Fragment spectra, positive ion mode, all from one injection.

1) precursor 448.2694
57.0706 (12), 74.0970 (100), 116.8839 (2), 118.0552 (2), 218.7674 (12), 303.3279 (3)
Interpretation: Tentative formulas, best first: C25H38NO6+ 0.62. Assuming C25H38NO6+: fragment formulas: 74.0970 C4H12N+, 57.0706 C4H9+. Observed at 432 s.

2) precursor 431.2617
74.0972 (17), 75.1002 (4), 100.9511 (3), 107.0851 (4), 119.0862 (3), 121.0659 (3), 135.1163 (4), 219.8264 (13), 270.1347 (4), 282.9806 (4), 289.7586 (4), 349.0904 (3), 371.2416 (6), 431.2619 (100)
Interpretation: Tentative composition C20H40NaO8+. Another ion of the same compound would help confirm this. Observed at 433 s.

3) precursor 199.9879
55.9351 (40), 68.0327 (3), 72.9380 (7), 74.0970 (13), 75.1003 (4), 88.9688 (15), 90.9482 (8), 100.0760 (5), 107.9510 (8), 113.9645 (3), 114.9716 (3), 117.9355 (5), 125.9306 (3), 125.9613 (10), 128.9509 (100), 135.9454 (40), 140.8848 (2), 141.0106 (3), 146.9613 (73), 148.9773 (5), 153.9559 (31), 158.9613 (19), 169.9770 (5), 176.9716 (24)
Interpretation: Likely inorganic or metal-containing ion. Observed at 436 s.

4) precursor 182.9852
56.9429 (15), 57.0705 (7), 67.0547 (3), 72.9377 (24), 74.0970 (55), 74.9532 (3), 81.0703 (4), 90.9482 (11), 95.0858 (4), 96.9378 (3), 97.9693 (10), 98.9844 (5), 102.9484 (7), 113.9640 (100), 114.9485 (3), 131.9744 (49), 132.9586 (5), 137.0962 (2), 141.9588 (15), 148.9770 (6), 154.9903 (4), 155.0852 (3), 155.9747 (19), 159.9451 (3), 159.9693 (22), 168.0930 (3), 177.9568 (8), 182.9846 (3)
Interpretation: Likely inorganic or metal-containing ion. Observed at 438 s.

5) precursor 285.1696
57.0706 (50, C4H9+), 74.9315 (3), 95.0855 (5, C7H11+ loss of C8H14O5), 107.0862 (3), 109.1016 (4), 119.0859 (4, C9H11+ loss of C6H14O5), 121.0647 (3), 147.1158 (4), 157.1011 (4), 159.1165 (3), 165.0910 (15, C10H13O2+ loss of C5H12O3), 165.1270 (7, C11H17O+ loss of C4H8O4), 169.1012 (5, C13H13+ loss of C2H12O5), 183.1169 (4, C14H15+ loss of CH10O5), 189.1267 (3), 193.0852 (3), 197.1323 (7), 207.1378 (47, C13H19O2+ loss of C2H6O3), 211.0761 (4), 211.0950 (16), 211.1474 (3), 225.1276 (5), 239.1429 (6), 239.1777 (4), 240.2322 (71), 243.8530 (3), 249.1484 (100, C15H21O3+ loss of 2 H2O), 267.1600 (18, C15H23O4+ loss of H2O)
Interpretation: Ion C15H25O5+, likely [M+H]+ of C15H24O5; structure open. Observed at 441 s.

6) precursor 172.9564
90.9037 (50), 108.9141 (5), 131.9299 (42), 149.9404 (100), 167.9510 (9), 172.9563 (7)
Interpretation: Likely inorganic or metal-containing ion. Observed at 442 s.

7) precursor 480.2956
57.0705 (11, C4H9+), 74.0970 (100, C4H12N+), 168.8764 (3), 219.1552 (14), 303.3392 (3)
Interpretation: Tentative composition C26H42NO7+. Another ion of the same compound would help confirm this. Observed at 443 s.

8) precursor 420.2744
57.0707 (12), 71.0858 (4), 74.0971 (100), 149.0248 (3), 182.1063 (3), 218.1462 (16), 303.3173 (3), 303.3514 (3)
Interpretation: Tentative formulas, best first: C24H38NO5+ 0.61. Assuming C24H38NO5+: fragment formulas: 74.0971 C4H12N+, 71.0858 C5H11+, 57.0707 C4H9+. Observed at 447 s.

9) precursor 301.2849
57.0707 (12, C4H9+), 74.0970 (100, C4H12N+), 81.0704 (4, C6H9+), 95.0857 (3), 105.0700 (5, C8H9+ loss of C9H28N2O2), 131.0853 (4, C10H11+ loss of C7H26N2O2), 133.1016 (4, C10H13+ loss of C7H24N2O2), 147.1172 (4, C11H15+ loss of C6H22N2O2), 149.9410 (4), 157.1013 (5), 171.0814 (4), 171.1163 (5), 183.1172 (3), 185.1319 (4), 187.1111 (3), 195.1172 (3), 199.1123 (4), 211.1479 (4), 213.1271 (5), 227.1073 (3), 227.1423 (3), 240.2312 (6), 241.1225 (6), 241.1569 (5), 255.1379 (4), 255.1742 (5), 283.1334 (3), 283.1693 (6)
Interpretation: Tentative composition C17H37N2O2+. A better scan would help confirm this. Observed at 447 s.

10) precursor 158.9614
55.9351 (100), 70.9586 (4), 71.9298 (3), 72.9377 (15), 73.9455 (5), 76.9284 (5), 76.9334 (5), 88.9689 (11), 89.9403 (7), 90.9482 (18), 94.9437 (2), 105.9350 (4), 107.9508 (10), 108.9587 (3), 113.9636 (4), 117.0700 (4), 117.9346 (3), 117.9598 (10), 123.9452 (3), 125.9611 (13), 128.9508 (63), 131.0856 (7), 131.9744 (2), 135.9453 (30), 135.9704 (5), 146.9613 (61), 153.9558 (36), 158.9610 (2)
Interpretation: Likely inorganic or metal-containing ion. Observed at 448 s.

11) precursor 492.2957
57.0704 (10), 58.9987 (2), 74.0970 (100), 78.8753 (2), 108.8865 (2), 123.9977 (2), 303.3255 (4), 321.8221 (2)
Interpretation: Tentative formulas, best first: C27H42NO7+ 0.56. Assuming C27H42NO7+: assigned ions: 74.0970 C4H12N+, 57.0704 C4H9+. Observed at 449 s.

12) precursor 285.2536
71.0859 (11, C5H11+), 81.0702 (6, C6H9+), 85.0653 (7, C5H9O+), 88.1123 (19, C5H14N+ loss of C11H19NO2), 95.0859 (6, C7H11+ loss of C9H22N2O2), 121.1007 (4, C9H13+ loss of C7H20N2O2), 152.1428 (4), 157.0641 (6), 159.0793 (4), 169.1005 (4), 170.1541 (97, C10H20NO+ loss of C6H13NO), 171.1166 (5), 183.1165 (9), 185.0957 (4), 197.0945 (4), 197.1322 (8), 197.1643 (5), 198.1489 (100, C11H20NO2+ loss of C5H13N), 211.1474 (5), 225.0650 (6), 225.0899 (4), 225.1270 (7), 239.1079 (4), 239.1406 (5), 240.2322 (71, C15H30NO+ loss of CH3NO), 243.8512 (4), 267.1356 (4), 285.2562 (6, C16H33N2O2+ (precursor))
Interpretation: Tentatively N,N'-dipentylhexanediamide, CCCCCNC(=O)CCCCC(=O)NCCCCC or a related isomer (C16H32N2O2, [M+H]+). Observed at 450 s.
Possible structures for C16H32N2O2 [M+H]+ (probability): N,N'-dipentylhexanediamide, CCCCCNC(=O)CCCCC(=O)NCCCCC 41%; other 59%

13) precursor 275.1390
58.0658 (6, C3H8N+), 86.0606 (17, C4H8NO+ loss of C11H11NO2), 93.0705 (6, C7H9+ loss of C8H10N2O3), 95.0866 (5, C7H11+ loss of C8H8N2O3), 105.0339 (100, C7H5O+ loss of C8H14N2O2), 119.0853 (5, C9H11+ loss of C6H8N2O3), 121.1013 (5, C9H13+ loss of C6H6N2O3), 145.1016 (7, C11H13+ loss of C4H6N2O3), 147.0804 (5, C10H11O+ loss of C5H8N2O2), 153.1021 (8, C8H13N2O+ loss of C7H6O2), 157.1016 (6, C12H13+ loss of C3H6N2O3), 159.1174 (6, C12H15+ loss of C3H4N2O3), 161.0962 (5, C11H13O+ loss of C4H6N2O2), 171.1166 (4, C13H15+ loss of C2H4N2O3), 173.0959 (9, C12H13O+ loss of C3H6N2O2), 173.1341 (6), 183.1178 (5, C14H15+ loss of CH4N2O3), 185.1324 (6, C14H17+ loss of CH2N2O3), 187.1121 (8, C13H15O+ loss of C2H4N2O2), 187.1474 (6), 201.1280 (6, C14H17O+ loss of CH2N2O2), 215.1432 (6), 218.2552 (25), 229.1234 (8), 229.1588 (13), 257.1170 (5), 257.1551 (7)
Interpretation: Ion C15H19N2O3+, likely [M+H]+ of C15H18N2O3; structure open. Another ion of the same compound would help confirm this. Observed at 451 s.

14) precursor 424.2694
54.9090 (3), 57.0705 (12, C4H9+), 74.0970 (100, C4H12N+), 79.0758 (2), 83.9196 (2), 101.0601 (24, C5H9O2+), 144.0592 (2), 277.1856 (3), 303.3452 (3)
Interpretation: Tentative composition C23H38NO6+. Observed at 452 s.

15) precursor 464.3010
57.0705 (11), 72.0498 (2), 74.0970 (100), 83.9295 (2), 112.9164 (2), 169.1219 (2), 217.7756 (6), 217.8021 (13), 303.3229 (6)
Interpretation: By mass alone: 74.0970 C4H12N+, 57.0705 C4H9+. Tentative formulas, best first: C26H42NO6+ 0.45. Observed at 452 s.

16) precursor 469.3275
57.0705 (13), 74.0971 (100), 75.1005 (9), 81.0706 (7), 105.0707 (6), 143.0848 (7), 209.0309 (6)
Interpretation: Tentative formulas, best first: C25H45N2O6+ 0.66. Assuming C25H45N2O6+: assigned ions: 105.0707 C8H9+, 81.0706 C6H9+, 74.0971 C4H12N+, 57.0705 C4H9+. Observed at 454 s.

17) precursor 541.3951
57.0342 (9, C3H5O+), 59.0499 (100, C3H7O+), 74.0971 (13), 117.0914 (18, C6H13O2+)
Interpretation: Likely PPG (9), CC(O)COC(C)COC(C)COC(C)COC(C)COC(C)COC(C)COC(C)COC(C)CO (C27H56O10, [M+H]+). Likely class: Organooxygen compounds. Observed at 454 s.
Possible structures for C27H56O10 [M+H]+ (probability): PPG (9), CC(O)COC(C)COC(C)COC(C)COC(C)COC(C)COC(C)COC(C)COC(C)CO 72%; other 28%

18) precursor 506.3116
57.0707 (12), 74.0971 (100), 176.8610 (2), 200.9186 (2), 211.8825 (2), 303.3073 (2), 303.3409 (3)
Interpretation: By mass alone: 74.0971 C4H12N+. Tentative formulas, best first: C28H44NO7+ 0.26. Observed at 455 s.

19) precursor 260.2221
57.0704 (3), 70.0658 (15, C4H8N+ loss of C10H22O3), 71.0861 (7, C5H11+ loss of C9H19NO3), 85.1016 (3), 88.0762 (67, C4H10NO+ loss of C10H20O2), 95.0854 (2), 106.0866 (100, C4H12NO2+ loss of C10H18O), 199.1693 (26, C12H23O2+ loss of C2H7NO), 242.2104 (3), 260.2223 (5, C14H30NO3+ (precursor))
Interpretation: Likely N,N-bis(2-hydroxyethyl)decanamide, CCCCCCCCCC(=O)N(CCO)CCO (C14H29NO3, [M+H]+). Observed at 456 s.
Possible structures for C14H29NO3 [M+H]+ (probability): N,N-bis(2-hydroxyethyl)decanamide, CCCCCCCCCC(=O)N(CCO)CCO 77%; other 23%

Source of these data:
Source given for the study: environmental samples
MS platform: Q Exactive
Preparation in this study: PPL solid-phase extraction of seawater DOM; stored at -80 C for two months; untargeted LC-MS/MS in positive mode on Q Exactive.
Depth: 50m
Setting: shipboard incubation experiment
Material: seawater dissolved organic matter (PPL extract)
Method: LC-MS/MS positive mode, Q Exactive
Data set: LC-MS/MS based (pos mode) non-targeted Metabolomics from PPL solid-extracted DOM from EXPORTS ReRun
Tags: dom, EXPORTS, Marine Metabolomics
Accession: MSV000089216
